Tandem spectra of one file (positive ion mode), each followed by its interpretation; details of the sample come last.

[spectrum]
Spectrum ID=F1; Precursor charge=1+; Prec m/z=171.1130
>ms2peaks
55.055,"84" [C4H7+ loss of C4H8N2O2]
60.045,"21"
69.071,"48" [C5H9+ loss of C3H6N2O2]
70.065,"69" [C4H8N+ loss of C4H7NO2]
72.045,"392" [C3H6NO+ loss of C5H9NO]
72.081,"932" [C4H10N+ loss of C4H5NO2]
73.085,"27"
75.056,"20"
83.086,"132" [C6H11+ loss of C2H4N2O2]
84.045,"24"
84.082,"68" [C5H10N+ loss of C3H5NO2]
86.096,"1000" [C5H12N+ loss of C3H3NO2]
87.100,"52"
88.953,"19"
89.071,"629" [C3H9N2O+ loss of C5H6O]
89.940,"20"
93.071,"23"
101.071,"18"
107.086,"17"
107.952,"68"
109.102,"20"
110.072,"22"
112.077,"16"
122.019,"93"
125.961,"101"
126.091,"79" [C7H12NO+ loss of CH3NO]
128.108,"48"
130.966,"139"
132.005,"42"
143.118,"362" [C7H15N2O+ loss of CO]
144.123,"23"
145.017,"19"
148.977,"396"
149.941,"20"
150.014,"160"
153.093,"17"
Ion C8H15N2O2+, likely [M+H]+ of C8H14N2O2; structure open. Confidence 0.71. Retention 108 s.
Structure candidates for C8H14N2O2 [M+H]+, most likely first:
- 2-methyl-5-propan-2-yl-2,5-dihydropyrazine-3,6-diol, CC1N=C(O)C(C(C)C)N=C1O: 0.12
- 3-(2-methylpropyl)piperazine-2,5-dione, CC(C)CC1NC(=O)CNC1=O: 0.04
- something else: 0.84

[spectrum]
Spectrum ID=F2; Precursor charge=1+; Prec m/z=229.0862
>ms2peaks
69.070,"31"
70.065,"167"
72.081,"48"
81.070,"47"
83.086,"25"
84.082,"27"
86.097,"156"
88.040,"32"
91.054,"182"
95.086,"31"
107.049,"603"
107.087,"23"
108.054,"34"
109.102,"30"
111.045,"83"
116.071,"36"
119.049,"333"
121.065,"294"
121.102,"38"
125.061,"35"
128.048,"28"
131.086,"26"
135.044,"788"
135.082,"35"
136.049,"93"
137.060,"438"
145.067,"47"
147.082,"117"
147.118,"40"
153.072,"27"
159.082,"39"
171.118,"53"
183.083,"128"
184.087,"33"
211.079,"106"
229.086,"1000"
Small ions: 111.045 C6H7O2+, 91.054 C7H7+, 86.097 C5H12N+, 81.070 C6H9+, 72.081 C4H10N+, 70.065 C4H8N+. Retention 190 s.

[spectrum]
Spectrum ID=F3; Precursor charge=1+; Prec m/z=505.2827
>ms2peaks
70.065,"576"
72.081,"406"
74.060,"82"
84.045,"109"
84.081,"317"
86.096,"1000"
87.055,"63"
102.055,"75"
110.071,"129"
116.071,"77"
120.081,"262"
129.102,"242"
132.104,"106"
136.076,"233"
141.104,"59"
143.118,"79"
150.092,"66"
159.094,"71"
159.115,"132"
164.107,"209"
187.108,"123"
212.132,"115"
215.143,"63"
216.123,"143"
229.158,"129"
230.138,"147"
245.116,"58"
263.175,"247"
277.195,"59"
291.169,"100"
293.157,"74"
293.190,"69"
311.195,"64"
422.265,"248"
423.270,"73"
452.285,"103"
Small ions: 120.081 C8H10N+, 116.071 C5H10NO2+, 102.055 C4H8NO2+, 87.055 C3H7N2O+, 86.096 C5H12N+, 84.081 C5H10N+, 84.045 C4H6NO+, 74.060 C3H8NO+, 72.081 C4H10N+, 70.065 C4H8N+. Retention 140 s.

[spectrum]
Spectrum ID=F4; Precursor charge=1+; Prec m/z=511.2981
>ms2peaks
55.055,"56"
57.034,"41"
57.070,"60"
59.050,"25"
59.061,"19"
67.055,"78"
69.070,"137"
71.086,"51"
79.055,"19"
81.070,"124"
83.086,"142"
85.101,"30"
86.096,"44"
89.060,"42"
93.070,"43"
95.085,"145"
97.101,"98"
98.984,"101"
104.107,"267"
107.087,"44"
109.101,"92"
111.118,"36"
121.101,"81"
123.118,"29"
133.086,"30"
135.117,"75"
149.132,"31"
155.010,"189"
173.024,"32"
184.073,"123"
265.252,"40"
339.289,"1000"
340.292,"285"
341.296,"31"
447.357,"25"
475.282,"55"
Small ions: 135.117 C10H15+, 121.101 C9H13+, 109.101 C8H13+, 104.107 C5H14NO+, 97.101 C7H13+, 95.085 C7H11+, 83.086 C6H11+, 81.070 C6H9+, 71.086 C5H11+, 69.070 C5H9+, 67.055 C5H7+, 57.070 C4H9+, 55.055 C4H7+. Retention 337 s.

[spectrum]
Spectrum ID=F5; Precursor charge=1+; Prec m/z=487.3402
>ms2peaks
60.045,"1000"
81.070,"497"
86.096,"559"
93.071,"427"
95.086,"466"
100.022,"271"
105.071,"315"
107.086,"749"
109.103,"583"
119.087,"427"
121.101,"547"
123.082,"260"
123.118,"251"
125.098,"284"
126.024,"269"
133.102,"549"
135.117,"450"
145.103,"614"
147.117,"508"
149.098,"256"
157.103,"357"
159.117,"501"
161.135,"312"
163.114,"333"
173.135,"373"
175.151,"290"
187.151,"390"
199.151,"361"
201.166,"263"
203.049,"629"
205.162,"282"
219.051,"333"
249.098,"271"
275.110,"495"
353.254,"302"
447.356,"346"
Small ions: 159.117 C12H15+, 147.117 C11H15+, 135.117 C10H15+, 133.102 C10H13+, 123.118 C9H15+, 123.082 C8H11O+, 121.101 C9H13+, 107.086 C8H11+, 105.071 C8H9+, 95.086 C7H11+, 93.071 C7H9+, 86.096 C5H12N+, 81.070 C6H9+, 60.045 C2H6NO+. Retention 229 s.

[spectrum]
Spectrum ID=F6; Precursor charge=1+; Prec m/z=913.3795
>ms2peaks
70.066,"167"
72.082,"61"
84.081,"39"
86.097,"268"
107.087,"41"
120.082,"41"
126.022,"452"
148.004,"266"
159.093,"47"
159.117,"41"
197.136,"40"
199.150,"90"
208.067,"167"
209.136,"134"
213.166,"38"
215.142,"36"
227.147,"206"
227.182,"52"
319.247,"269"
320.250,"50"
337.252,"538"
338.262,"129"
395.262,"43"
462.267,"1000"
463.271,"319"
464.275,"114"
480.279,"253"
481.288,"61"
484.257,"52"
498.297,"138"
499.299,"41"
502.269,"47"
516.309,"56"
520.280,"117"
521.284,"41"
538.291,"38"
Small ions: 86.097 C5H12N+, 72.082 C4H10N+, 70.066 C4H8N+. Retention 205 s.

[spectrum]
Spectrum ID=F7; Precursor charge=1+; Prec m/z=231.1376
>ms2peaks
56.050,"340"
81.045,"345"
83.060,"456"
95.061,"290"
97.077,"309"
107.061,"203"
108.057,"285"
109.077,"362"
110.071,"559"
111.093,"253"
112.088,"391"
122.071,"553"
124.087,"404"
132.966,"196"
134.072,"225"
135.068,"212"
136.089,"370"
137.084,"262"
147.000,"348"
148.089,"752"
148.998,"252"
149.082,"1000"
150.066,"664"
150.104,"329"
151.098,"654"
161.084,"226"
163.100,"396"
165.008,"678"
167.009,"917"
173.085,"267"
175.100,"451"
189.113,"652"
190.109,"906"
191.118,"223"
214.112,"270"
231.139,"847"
Mass differences fit NH3 to 214.112. Small ions: 111.093 C6H11N2+, 109.077 C6H9N2+, 97.077 C5H9N2+, 95.061 C5H7N2+, 83.060 C4H7N2+, 81.045 C4H5N2+, 56.050 C3H6N+. Retention 397 s.

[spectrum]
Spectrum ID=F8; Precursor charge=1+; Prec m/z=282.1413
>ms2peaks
56.050,"173" [C3H6N+]
60.045,"58" [C2H6NO+]
61.011,"70"
69.070,"73" [C5H9+]
70.065,"550" [C4H8N+]
72.081,"604" [C4H10N+]
74.060,"216" [C3H8NO+]
81.071,"43" [C6H9+]
84.044,"248" [C4H6NO+ loss of C7H15N2NaO3]
84.081,"355" [C5H10N+ loss of C6H11N2NaO4]
86.096,"470" [C5H12N+ loss of C6H9N2NaO4]
91.055,"38"
97.101,"41" [C7H13+ loss of C4H8N3NaO4]
99.045,"38"
102.056,"121" [C4H8NO2+ loss of C7H13N2NaO2]
104.054,"194"
110.071,"359" [C5H8N3+ loss of C6H13NaO4]
112.088,"43"
116.072,"114" [C5H10NO2+ loss of C6H11N2NaO2]
120.081,"1000" [C8H10N+ loss of C3H11N2NaO4]
121.086,"162"
129.104,"176"
130.088,"189"
133.033,"46"
136.076,"636" [C8H10NO+ loss of C3H11N2NaO3]
137.081,"54"
143.119,"42" [C7H15N2O+ loss of C4H6NNaO3]
147.114,"108"
152.057,"805"
156.079,"230"
169.058,"587" [C5H10N2NaO3+ loss of C6H11NO]
170.062,"62"
177.104,"43"
182.083,"70"
246.081,"70"
282.142,"928" [precursor]
Ion C11H21N3NaO4+, likely [M+Na]+ of C11H21N3O4; structure open. Another ion of the same compound would help confirm this. Confidence 0.83. Retention 54 s.

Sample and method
Source: Mus musculus
MS platform: Q-Exactive
Study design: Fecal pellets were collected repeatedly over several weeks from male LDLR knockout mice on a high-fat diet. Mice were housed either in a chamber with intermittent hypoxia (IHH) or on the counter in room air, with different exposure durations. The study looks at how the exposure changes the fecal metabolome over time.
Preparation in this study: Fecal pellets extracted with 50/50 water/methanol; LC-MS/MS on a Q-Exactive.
This injection: extract: 50/50 water/methanol; cage: 2; time: collection 12; setting: In chamber; dose: 8 weeks; material: feces; medium: high-fat diet; treatment: intermittent hypoxia (IHH); genotype: LDLR knockout; latitude and longitude as deposited: 32.84 N, 117.26 W
Project: Mouse Fecal Metabolites
